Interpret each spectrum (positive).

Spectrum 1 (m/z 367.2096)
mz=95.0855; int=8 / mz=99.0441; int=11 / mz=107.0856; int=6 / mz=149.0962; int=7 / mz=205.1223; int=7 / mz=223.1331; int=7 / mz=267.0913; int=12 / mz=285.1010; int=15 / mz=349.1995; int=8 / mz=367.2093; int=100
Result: Mass differences fit H2O to 349.1995. Fragments with one fitting formula: 149.0962 C10H13O+, 107.0856 C8H11+, 99.0441 C5H7O2+, 95.0855 C7H11+. Retention time: 4.6 min.

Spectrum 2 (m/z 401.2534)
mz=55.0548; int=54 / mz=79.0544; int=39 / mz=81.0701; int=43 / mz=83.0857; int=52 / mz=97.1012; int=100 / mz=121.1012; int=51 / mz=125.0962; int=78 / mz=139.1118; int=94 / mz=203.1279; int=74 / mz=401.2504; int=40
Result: C21H37O7+; most likely C21H36O7 as [M+H]+. No structure assigned. This scan alone may not settle the call. Retention time: 4.6 min.
Fragment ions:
55.0548: C4H7+
79.0544: C6H7+
81.0701: C6H9+
83.0857: C6H11+
97.1012: C7H13+
121.1012: C9H13+
125.0962: C8H13O+
139.1118: C9H15O+
203.1279: C10H19O4+
401.2504: C21H37O7+ (precursor)

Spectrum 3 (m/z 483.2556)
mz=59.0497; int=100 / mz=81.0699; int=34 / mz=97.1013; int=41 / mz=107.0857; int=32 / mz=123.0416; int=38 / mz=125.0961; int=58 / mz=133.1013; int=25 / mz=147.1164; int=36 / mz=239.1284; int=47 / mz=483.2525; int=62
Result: Fragments with one fitting formula: 147.1164 C11H15+, 133.1013 C10H13+, 125.0961 C8H13O+, 107.0857 C8H11+, 97.1013 C7H13+, 81.0699 C6H9+, 59.0497 C3H7O+. Candidate ion formulas, none certain: C23H40NaO9+, score 0.26. Retention time: 4.6 min.

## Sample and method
MS platform: Q Exactive
Method: C18 RP-UHPLC Q Exactive positive
Run type: blank
Study: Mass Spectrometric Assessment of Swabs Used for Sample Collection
Keywords: Swab, metabolomics, GNPS, feces
MassIVE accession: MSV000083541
